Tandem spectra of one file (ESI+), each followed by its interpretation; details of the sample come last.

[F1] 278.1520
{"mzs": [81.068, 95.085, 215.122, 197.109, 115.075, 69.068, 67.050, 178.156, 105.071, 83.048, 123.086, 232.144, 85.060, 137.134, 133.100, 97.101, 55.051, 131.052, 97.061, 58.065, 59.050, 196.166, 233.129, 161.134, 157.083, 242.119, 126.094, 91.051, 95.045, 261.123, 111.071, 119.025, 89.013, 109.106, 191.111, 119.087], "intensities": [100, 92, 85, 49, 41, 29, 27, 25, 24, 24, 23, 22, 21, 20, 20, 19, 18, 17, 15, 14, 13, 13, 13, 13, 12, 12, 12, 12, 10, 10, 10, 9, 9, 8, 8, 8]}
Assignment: Precursor loses CH3NO to 233.129. Fragments with one fitting formula: 97.101 C7H13+, 95.085 C7H11+, 69.068 C5H9+, 59.050 C3H7O+, 58.065 C3H8N+. RT = 22.0 min

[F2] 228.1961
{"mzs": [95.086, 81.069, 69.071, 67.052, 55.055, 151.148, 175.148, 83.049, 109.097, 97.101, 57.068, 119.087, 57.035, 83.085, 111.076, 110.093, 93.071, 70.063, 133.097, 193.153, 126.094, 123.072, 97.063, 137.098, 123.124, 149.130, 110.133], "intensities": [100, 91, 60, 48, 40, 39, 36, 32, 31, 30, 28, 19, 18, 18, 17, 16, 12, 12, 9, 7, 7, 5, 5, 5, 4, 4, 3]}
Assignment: The ion is C13H26NO2+. A better scan would help confirm this. RT = 22.4 min

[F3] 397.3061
{"mzs": [210.183, 380.292, 227.210, 91.053, 289.206, 134.055, 209.191, 153.096, 171.099, 97.099, 145.093, 67.057, 379.298, 135.115, 228.027, 147.108, 227.977], "intensities": [100, 17, 11, 10, 8, 7, 6, 6, 6, 4, 4, 4, 4, 3, 3, 2, 2], "ion": ["C13H24NO+", "", "C13H27N2O+", "C7H7+", "", "", "", "", "", "", "", "", "", "", "", "", ""]}
Assignment: Tentative composition C22H41N2O4+. RT = 21.6 min.
Structure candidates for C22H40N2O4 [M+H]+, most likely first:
- 0.13 2-[[(Z)-13-(heptanoylamino)tridec-8-enoyl]amino]acetic acid, CCCCCCC(=O)NCCCCC=CCCCCCCC(=O)NCC(=O)O
- 0.87 something else

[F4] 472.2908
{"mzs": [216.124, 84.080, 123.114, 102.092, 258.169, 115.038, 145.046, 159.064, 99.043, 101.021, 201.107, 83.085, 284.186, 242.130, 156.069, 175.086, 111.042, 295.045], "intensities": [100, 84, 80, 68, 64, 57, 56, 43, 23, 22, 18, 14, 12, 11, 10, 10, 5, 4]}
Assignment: Fragments with one fitting formula: 84.080 C5H10N+, 83.085 C6H11+. Often a marker: 84.080 (lysine or pipecolate immonium); isomers are possible. RT = 20.5 min

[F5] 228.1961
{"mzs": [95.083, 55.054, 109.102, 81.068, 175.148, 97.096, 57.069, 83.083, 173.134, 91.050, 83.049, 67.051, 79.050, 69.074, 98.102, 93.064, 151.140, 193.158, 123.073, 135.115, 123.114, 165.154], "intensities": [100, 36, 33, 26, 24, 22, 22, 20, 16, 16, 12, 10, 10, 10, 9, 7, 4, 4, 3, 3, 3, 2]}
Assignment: The ion is C13H26NO2+. A better scan would help confirm this. Much of the strong signal is not assigned to this ion. RT = 21.8 min

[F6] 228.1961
{"mzs": [95.084, 83.085, 81.071, 55.053, 69.068, 109.101, 97.102, 67.055, 93.071, 99.078, 133.097, 175.147, 193.162, 97.066, 123.079, 147.113, 71.046, 55.016, 91.051, 85.063, 125.096, 107.086, 57.067, 105.068, 151.149], "intensities": [100, 40, 40, 38, 29, 26, 23, 21, 21, 12, 12, 12, 10, 10, 7, 7, 7, 5, 5, 4, 4, 4, 3, 3, 2], "ion": ["C7H11+", "C6H11+", "", "C4H7+", "", "C8H13+", "", "C5H7+", "", "", "", "C13H19+ (loss of 2 H2O + NH3)", "", "", "C8H11O+", "", "", "", "", "C5H9O+", "C8H13O+", "C8H11+", "", "", ""]}
Assignment: The ion is C13H26NO2+. A better scan would help confirm this. RT = 22.4 min

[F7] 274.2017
{"mzs": [76.040, 111.078, 115.067, 177.089, 156.180], "intensities": [100, 22, 19, 13, 3], "ion": ["C2H6NO2+", "", "", "", ""]}
Assignment: C14H28NO4+; most likely C14H27NO4 as [M+H]+. No structure assigned. Likely class: Carboxylic acids and derivatives. RT = 22.4 min.
Structure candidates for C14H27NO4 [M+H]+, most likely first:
- 0.09 2-(12-hydroxydodecanoylamino)acetic acid, O=C(O)CNC(=O)CCCCCCCCCCCO
- 0.06 CCCCCCCCCCC(O)C(=O)NCC(=O)O (in silico)
- 0.03 3-hydroxylauroyl glycine, CCCCCCCCCC(O)CC(=O)NCC(=O)O (in silico)
- 0.82 something else

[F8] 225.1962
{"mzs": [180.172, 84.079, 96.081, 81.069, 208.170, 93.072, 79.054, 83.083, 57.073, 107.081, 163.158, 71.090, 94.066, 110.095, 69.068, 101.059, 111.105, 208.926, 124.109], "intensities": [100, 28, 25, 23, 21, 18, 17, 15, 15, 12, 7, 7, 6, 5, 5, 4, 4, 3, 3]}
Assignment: The ion is C13H25N2O+. A better scan would help confirm this. Much of the strong signal is not assigned to this ion. RT = 22.2 min

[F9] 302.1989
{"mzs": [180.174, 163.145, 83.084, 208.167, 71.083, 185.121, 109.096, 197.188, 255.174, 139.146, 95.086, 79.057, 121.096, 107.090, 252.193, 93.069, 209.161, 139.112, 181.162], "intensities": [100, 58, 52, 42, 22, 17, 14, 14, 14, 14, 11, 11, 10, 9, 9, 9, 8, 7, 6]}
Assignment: Fragments with one fitting formula: 139.146 C10H19+, 139.112 C9H15O+, 83.084 C6H11+. RT = 21.3 min

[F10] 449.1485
{"mzs": [337.020, 147.116, 393.083, 83.048, 260.984, 91.051, 163.010, 194.148, 133.001, 171.094, 97.070], "intensities": [100, 63, 50, 46, 38, 14, 13, 13, 12, 11, 6], "ion": ["C11H15O8P2+", "C11H15+", "C15H23O8P2+ (loss of C4H8)", "C5H7O+", "", "", "", "", "", "", ""]}
Assignment: Tentative composition C19H31O8P2+. A better scan would help confirm this. RT = 22.9 min.
Structure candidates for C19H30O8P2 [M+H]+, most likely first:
- 0.32 CC(C)(C)c1ccc(OP2(=O)OCC3(COP(=O)(O)OC3)CO2)c(C(C)(C)C)c1
- 0.68 something else

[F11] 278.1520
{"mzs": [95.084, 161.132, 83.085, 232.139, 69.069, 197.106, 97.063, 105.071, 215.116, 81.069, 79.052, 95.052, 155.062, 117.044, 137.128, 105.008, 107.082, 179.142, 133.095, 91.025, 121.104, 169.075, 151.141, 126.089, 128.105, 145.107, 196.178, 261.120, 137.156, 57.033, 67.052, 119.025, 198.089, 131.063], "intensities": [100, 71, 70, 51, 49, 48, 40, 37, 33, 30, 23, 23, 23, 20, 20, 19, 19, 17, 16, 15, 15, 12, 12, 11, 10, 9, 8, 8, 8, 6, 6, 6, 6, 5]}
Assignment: Fragments with one fitting formula: 161.132 C12H17+, 83.085 C6H11+, 69.069 C5H9+, 57.033 C3H5O+. RT = 22.1 min

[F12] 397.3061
{"mzs": [210.183, 57.068, 97.100, 79.051, 211.192, 124.113, 85.061, 93.071, 227.208, 155.082, 114.127, 161.130, 209.198, 196.171, 367.876, 147.116, 202.159], "intensities": [100, 27, 19, 13, 10, 10, 7, 7, 5, 5, 5, 5, 4, 4, 3, 3, 3], "ion": ["C13H24NO+", "", "C7H13+", "", "", "", "", "", "", "", "C7H16N+", "C12H17+", "", "", "", "", ""]}
Assignment: Tentative composition C22H41N2O4+. RT = 21.4 min.
Structure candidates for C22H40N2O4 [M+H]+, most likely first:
- 0.11 2-[[(Z)-13-(heptanoylamino)tridec-8-enoyl]amino]acetic acid, CCCCCCC(=O)NCCCCC=CCCCCCCC(=O)NCC(=O)O
- 0.06 CCCCCCCC(CC)C(=O)C(N)(CC(=O)OC)C1CCC(C)(C)NC1=O
- 0.83 something else

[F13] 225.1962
{"mzs": [180.174, 55.054, 138.124, 79.051, 110.092, 208.168, 81.069, 163.147, 57.069, 124.112, 84.078, 83.081, 95.083, 109.101, 67.048, 71.087, 54.035, 96.076, 68.052, 190.156, 82.061, 121.097, 121.909], "intensities": [100, 55, 45, 32, 28, 27, 26, 25, 24, 24, 21, 20, 16, 15, 15, 14, 12, 10, 8, 8, 7, 6, 5], "ion": ["C12H22N+ (loss of CH3NO)", "C4H7+", "", "", "", "C13H22NO+ (loss of NH3)", "C6H9+", "C12H19+ (loss of CH6N2O)", "C4H9+", "C8H14N+", "", "", "", "C8H13+", "", "", "", "", "", "", "", "", ""]}
Assignment: The ion is C13H25N2O+. A better scan would help confirm this. RT = 22.4 min

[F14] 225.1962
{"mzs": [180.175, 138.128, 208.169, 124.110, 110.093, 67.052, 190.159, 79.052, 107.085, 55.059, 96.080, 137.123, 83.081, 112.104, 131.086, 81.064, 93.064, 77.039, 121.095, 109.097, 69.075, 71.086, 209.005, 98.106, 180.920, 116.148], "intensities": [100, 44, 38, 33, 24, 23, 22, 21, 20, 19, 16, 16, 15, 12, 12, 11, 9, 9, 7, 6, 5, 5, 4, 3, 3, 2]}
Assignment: The ion is C13H25N2O+. A better scan would help confirm this. RT = 22.5 min

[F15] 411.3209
{"mzs": [210.184, 182.154, 168.131, 131.086, 109.098, 139.112, 196.176, 93.069, 376.271, 125.126, 184.137, 227.215, 97.061, 156.137, 138.128, 347.302, 56.045, 121.063, 55.016, 168.192, 111.078, 265.188], "intensities": [100, 24, 12, 11, 11, 11, 10, 10, 10, 10, 6, 6, 5, 5, 4, 3, 3, 3, 3, 3, 2, 2], "ion": ["C13H24NO+", "C11H20NO+", "", "C10H11+", "", "C9H15O+", "", "C7H9+", "", "", "", "", "", "C9H18NO+", "", "", "", "", "", "", "", ""]}
Assignment: Tentative composition C23H43N2O4+. A better scan would help confirm this. RT = 22.7 min

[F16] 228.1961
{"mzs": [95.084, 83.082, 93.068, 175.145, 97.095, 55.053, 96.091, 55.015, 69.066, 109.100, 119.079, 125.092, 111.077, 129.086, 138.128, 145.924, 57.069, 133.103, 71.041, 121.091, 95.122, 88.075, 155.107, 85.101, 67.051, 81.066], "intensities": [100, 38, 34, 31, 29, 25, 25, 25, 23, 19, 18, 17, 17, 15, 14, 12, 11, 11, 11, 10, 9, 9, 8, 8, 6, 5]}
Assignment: C13H26NO2+; most likely C13H25NO2 as [M+H]+. No structure assigned. Much of the strong signal is not assigned to this ion. RT = 22.9 min

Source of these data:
Species: Vibrio cholerae
Acquired on: 6530A Q-TOF LC/MS
Medium: Lysogeny Broth
Strain: O1 El Tor A1552 smooth variant
Title: Vibrio cholerae in planktonic and biofilm growth modes exposed to Ag nanoparticles
Tags: vibrio cholerae, silver nanoparticles, planktonic, biofilm
Repository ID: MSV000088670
